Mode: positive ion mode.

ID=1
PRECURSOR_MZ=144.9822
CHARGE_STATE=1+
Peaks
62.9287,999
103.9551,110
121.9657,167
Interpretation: Likely inorganic or metal-containing ion. Observed at 767 s.

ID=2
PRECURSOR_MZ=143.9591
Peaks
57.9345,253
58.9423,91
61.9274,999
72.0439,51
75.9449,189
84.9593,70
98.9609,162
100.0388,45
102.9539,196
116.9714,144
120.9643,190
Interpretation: Likely inorganic or metal-containing ion. Observed at 767 s.

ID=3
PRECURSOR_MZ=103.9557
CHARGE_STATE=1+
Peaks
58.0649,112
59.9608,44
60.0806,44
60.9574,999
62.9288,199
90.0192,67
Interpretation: Likely inorganic or metal-containing ion. Observed at 769 s.

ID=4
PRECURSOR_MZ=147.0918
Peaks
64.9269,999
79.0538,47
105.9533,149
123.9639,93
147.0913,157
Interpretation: Composition C9H11N2+; not identified further. This scan alone may not settle the call. Much of the strong signal is not assigned to this ion. Observed at 769 s.

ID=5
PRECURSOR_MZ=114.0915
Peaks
55.0176,143 [C3H3O+ (loss of C3H9N)]
55.0540,406 [C4H7+ (loss of C2H5NO)]
56.0493,59 [C3H6N+ (loss of C3H6O)]
58.0649,184 [C3H8N+ (loss of C3H4O)]
63.9272,232
67.0539,154 [C5H7+ (loss of CH5NO)]
68.0492,153 [C4H6N+ (loss of C2H6O)]
69.0331,77 [C4H5O+ (loss of C2H7N)]
69.0696,573 [C5H9+ (loss of CH3NO)]
70.0647,67 [C4H8N+ (loss of C2H4O)]
72.0804,89 [C4H10N+ (loss of C2H2O)]
72.9368,602
79.0539,828 [C6H7+ (loss of H2O + NH3)]
80.9300,69
86.0596,90 [C4H8NO+ (loss of C2H4)]
86.0961,71 [C5H12N+ (loss of CO)]
90.9380,45
90.9473,303
91.0002,374
95.0489,61
96.0804,292 [C6H10N+ (loss of H2O)]
97.0646,96 [C6H9O+ (loss of NH3)]
100.0053,126
103.9458,77
104.9536,207
114.0910,999 [C6H12NO+ precursor]
Interpretation: Ion C6H12NO+, likely [M+H]+ of C6H11NO; structure open. Observed at 769 s.
Chance of each structure: 0.12 Caprolactam, OC1=NCCCCC1 as [M+H]+; 0.04 Aminocaproic acid, NCCCCCC(=O)O as [M+H-H2O]+; 0.04 Leucine, CC(C)CC(N)C(=O)O as [M+H-H2O]+; 0.03 3-iminohexan-2-one, CCCC(=N)C(C)=O as [M+H]+; 0.77 none of these

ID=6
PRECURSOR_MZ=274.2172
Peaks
57.0700,85 [C4H9+]
67.0544,286 [C5H7+]
70.0652,238 [C4H8N+]
72.0810,209 [C4H10N+]
79.0545,102 [C6H7+]
81.0700,137 [C6H9+]
84.9599,311
88.0760,134 [C4H10NO+]
91.0545,294 [C7H7+]
93.0700,60 [C7H9+]
95.0858,92 [C7H11+]
98.0603,999 [C5H8NO+]
102.9705,87
105.0703,577 [C8H9+]
106.0866,99
107.0495,443 [C7H7O+]
107.0866,51
118.0773,47
119.0860,173 [C9H11+]
126.0921,129
133.0654,792 [C9H9O+]
137.0839,240 [C8H11NO+•]
147.0809,92 [C10H11O+]
150.0921,96
176.9015,110
194.9108,110
212.9257,51
Interpretation: Tentatively the lipid FA 14:4 amide of pyrrolidine (C18H27NO, [M+H]+). Observed at 769 s.

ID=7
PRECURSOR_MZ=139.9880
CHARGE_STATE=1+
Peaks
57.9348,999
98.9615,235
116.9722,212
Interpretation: Likely inorganic or metal-containing ion. Observed at 771 s.

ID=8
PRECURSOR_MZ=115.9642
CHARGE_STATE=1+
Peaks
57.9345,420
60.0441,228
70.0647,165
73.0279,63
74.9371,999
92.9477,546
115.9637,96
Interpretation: Likely nickel adduct ion: NiC2H4NO+. Observed at 771 s.

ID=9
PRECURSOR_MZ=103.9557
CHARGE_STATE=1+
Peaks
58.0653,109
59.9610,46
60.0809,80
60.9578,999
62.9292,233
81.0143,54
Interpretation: Likely inorganic or metal-containing ion. Observed at 772 s.

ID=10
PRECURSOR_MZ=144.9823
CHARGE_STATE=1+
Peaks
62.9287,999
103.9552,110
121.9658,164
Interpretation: Likely inorganic or metal-containing ion. Observed at 772 s.

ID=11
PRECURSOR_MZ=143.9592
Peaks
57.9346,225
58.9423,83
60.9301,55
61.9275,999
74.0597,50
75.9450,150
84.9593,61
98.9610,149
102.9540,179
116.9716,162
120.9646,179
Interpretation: Likely inorganic or metal-containing ion. Observed at 772 s.

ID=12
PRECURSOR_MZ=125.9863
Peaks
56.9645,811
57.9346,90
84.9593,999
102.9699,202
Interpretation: Likely calcium adduct ion: CaC3H4NO2+. Observed at 773 s.

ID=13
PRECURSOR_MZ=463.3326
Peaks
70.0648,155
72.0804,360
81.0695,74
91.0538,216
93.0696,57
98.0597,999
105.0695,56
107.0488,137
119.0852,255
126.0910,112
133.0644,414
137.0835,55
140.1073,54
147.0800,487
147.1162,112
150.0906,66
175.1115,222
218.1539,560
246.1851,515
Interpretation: Candidate ion formulas, none certain: C30H43N2O2+, score 0.65. Assuming C30H43N2O2+: fragment formulas: 246.1851 C16H24NO+, 218.1539 C14H20NO+, 175.1115 C12H15O+, 150.0906 C9H12NO+, 147.1162 C11H15+, 147.0800 C10H11O+, 140.1073 C8H14NO+, 133.0644 C9H9O+, 126.0910 C7H12NO+, 119.0852 C9H11+, 107.0488 C7H7O+, 105.0695 C8H9+, 98.0597 C5H8NO+, 93.0696 C7H9+, 91.0538 C7H7+, 81.0695 C6H9+, 72.0804 C4H10N+, 70.0648 C4H8N+. Observed at 773 s.

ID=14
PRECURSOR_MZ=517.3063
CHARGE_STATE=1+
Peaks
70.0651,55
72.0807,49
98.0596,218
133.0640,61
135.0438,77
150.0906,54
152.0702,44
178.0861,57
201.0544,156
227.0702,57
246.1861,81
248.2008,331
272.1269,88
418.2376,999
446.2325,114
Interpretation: Fragments with one fitting formula: 98.0596 C5H8NO+, 70.0651 C4H8N+. Candidate ion formulas, none certain: C32H41N2O4+, score 0.38. Observed at 774 s.

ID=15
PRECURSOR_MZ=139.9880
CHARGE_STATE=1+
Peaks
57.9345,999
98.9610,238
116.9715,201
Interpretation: Likely inorganic or metal-containing ion. Observed at 775 s.

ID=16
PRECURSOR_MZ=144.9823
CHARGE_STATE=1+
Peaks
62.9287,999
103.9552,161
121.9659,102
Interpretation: Likely inorganic or metal-containing ion. Observed at 775 s.

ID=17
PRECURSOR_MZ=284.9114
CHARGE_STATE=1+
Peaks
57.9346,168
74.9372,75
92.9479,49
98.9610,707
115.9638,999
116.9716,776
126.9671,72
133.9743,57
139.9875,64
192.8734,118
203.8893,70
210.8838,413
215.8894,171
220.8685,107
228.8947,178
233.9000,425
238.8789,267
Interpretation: Likely inorganic or metal-containing ion. Observed at 775 s.

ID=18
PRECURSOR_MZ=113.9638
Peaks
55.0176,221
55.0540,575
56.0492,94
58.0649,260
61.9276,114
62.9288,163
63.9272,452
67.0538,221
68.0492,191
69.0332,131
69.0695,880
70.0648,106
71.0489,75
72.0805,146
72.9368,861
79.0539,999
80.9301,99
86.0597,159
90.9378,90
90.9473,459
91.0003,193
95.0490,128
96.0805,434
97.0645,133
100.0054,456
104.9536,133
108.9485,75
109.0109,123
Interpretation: Unknown. Observed at 776 s.

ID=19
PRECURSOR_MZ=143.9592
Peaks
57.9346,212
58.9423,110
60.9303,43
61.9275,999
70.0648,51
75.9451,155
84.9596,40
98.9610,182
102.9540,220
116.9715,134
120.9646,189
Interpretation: Likely inorganic or metal-containing ion. Observed at 776 s.

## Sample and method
Organism: Piper arboreum
Study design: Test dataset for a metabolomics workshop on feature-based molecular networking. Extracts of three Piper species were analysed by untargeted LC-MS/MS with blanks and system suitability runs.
Method: Orbitrap ID-X, LC-MS/MS
Project: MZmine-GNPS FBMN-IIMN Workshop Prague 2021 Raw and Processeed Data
Tags: Workshop, Test-Data, Non-targeted LC-MS/MS, Pepper
